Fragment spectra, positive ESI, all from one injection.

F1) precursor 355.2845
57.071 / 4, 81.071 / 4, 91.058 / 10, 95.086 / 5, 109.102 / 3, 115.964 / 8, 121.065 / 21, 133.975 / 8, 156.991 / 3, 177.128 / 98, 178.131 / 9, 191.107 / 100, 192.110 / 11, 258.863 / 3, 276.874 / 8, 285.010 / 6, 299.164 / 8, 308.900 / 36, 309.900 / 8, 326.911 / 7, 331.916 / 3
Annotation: Best ion formula, uncertain: C21H39O4+. This ion alone may not settle the call. Eluted at 290 s.
Fragment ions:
57.071 C4H9+
95.086 C7H11+
121.065 C8H9O+
177.128 C12H17O+ (loss of C9H22O3)
191.107 C12H15O2+ (loss of C9H24O2)

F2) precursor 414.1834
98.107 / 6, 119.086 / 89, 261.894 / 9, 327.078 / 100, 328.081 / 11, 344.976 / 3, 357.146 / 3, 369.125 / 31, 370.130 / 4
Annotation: Low-mass fragments fit 119.086 C9H11+. Ranked ion formulas (unconfirmed): C23H29NO4P+ (score 0.24, explains 58%). Eluted at 291 s.

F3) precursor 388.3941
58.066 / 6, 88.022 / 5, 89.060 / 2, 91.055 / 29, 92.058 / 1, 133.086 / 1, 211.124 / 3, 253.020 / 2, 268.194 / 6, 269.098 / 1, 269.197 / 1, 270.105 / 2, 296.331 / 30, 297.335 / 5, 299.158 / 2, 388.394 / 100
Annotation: Likely N-Benzyldimethylstearyl ammonium, CCCCCCCCCCCCCCCCCC[N+](C)(C)Cc1ccccc1 or a close isomer (C27H50N, [M]+). A better scan would help confirm this. Eluted at 291 s.
Fragment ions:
58.066 C3H8N+
91.055 C7H7+
296.331 C20H42N+ (loss of C7H8)
388.394 C27H50N+ precursor
Ranked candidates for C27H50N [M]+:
N-Benzyldimethylstearyl ammonium, CCCCCCCCCCCCCCCCCC[N+](C)(C)Cc1ccccc1 (89%)
other (11%)

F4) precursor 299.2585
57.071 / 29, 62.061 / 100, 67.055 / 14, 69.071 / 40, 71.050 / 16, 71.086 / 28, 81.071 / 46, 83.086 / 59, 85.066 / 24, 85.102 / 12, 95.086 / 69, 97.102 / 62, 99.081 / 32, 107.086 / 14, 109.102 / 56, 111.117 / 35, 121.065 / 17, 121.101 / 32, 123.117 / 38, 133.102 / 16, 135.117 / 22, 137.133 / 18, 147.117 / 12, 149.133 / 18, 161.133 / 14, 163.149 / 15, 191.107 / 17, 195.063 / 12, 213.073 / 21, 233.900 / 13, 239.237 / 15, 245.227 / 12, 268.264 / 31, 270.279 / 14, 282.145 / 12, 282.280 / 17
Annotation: Likely formula C18H34O3 ([M+H]+, ion C18H35O3+). Eluted at 291 s.
Fragment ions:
57.071 C4H9+
67.055 C5H7+
69.071 C5H9+
71.050 C4H7O+
71.086 C5H11+
81.071 C6H9+
83.086 C6H11+
85.066 C5H9O+
85.102 C6H13+
95.086 C7H11+
97.102 C7H13+
99.081 C6H11O+
107.086 C8H11+ (loss of C10H24O3)
109.102 C8H13+ (loss of C10H22O3)
111.117 C8H15+ (loss of C10H20O3)
121.065 C8H9O+ (loss of C10H26O2)
121.101 C9H13+ (loss of C9H22O3)
123.117 C9H15+ (loss of C9H20O3)
133.102 C10H13+ (loss of C8H22O3)
135.117 C10H15+ (loss of C8H20O3)
137.133 C10H17+ (loss of C8H18O3)
147.117 C11H15+ (loss of C7H20O3)
149.133 C11H17+ (loss of C7H18O3)
161.133 C12H17+ (loss of C6H18O3)
163.149 C12H19+ (loss of C6H16O3)
239.237 C16H31O+ (loss of C2H4O2)
245.227 C18H29+ (loss of 3 H2O)
Ranked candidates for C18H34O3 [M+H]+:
9-Oxooctadecanoic acid, CCCCCCCCCC(=O)CCCCCCCC(=O)O (46%)
10-Oxooctadecanoic acid, CCCCCCCCC(=O)CCCCCCCCC(=O)O (5%)
FA 18:1+1O, CCCCCCCCC1OC1CCCCCCCC(=O)O (4%)
other (45%)

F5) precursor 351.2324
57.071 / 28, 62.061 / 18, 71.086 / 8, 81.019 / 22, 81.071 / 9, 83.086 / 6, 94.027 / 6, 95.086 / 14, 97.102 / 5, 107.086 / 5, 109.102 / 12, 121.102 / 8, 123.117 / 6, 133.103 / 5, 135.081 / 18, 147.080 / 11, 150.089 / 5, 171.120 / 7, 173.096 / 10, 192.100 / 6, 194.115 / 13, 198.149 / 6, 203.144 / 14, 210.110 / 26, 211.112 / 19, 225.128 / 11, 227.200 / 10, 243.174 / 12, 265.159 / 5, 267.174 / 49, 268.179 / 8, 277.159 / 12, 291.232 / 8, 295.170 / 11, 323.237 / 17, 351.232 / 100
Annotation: Neutral losses: C4H8 to 295.170. Low-mass fragments fit 135.081 C9H11O+, 123.117 C9H15+, 121.102 C9H13+, 109.102 C8H13+, 107.086 C8H11+, 97.102 C7H13+, 95.086 C7H11+, 83.086 C6H11+, 81.071 C6H9+, 71.086 C5H11+. Eluted at 292 s.

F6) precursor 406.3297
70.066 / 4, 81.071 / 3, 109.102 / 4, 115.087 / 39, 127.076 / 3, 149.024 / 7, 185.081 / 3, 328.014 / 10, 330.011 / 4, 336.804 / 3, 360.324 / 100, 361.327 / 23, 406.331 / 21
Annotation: Best ion formula, uncertain: C23H45NNaO3+. This ion alone may not settle the call. Eluted at 293 s.
Fragment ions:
70.066 C4H8N+
109.102 C8H13+
360.324 C22H43NNaO+ (loss of CH2O2)
406.331 C23H45NNaO3+ precursor

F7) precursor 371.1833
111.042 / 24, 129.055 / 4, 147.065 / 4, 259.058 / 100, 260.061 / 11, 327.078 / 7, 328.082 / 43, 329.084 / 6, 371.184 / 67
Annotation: Best ion formula, uncertain: C20H28NaO5+. Eluted at 293 s.
Fragment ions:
111.042 C4H8NaO2+
129.055 C6H9O3+
147.065 C6H11O4+
259.058 C12H12NaO5+ (loss of C8H16)
371.184 C20H28NaO5+ precursor

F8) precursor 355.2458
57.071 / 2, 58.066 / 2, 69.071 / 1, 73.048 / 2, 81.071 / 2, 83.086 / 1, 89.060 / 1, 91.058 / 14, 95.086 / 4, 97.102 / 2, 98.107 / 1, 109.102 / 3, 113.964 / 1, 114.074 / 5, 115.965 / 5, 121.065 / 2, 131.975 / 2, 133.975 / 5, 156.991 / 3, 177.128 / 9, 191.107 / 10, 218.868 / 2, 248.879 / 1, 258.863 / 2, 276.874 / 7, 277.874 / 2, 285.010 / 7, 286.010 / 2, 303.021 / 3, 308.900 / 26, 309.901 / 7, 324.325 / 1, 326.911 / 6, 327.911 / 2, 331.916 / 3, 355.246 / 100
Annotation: Low-mass fragments fit 121.065 C8H9O+, 109.102 C8H13+, 97.102 C7H13+, 95.086 C7H11+, 83.086 C6H11+, 81.071 C6H9+, 69.071 C5H9+. Eluted at 294 s.

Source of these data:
Instrument: Q Exactive Plus
Study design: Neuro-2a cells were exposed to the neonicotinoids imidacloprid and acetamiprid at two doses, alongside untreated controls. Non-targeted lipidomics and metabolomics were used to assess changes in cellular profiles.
This injection: run type: pooled QC
Dataset: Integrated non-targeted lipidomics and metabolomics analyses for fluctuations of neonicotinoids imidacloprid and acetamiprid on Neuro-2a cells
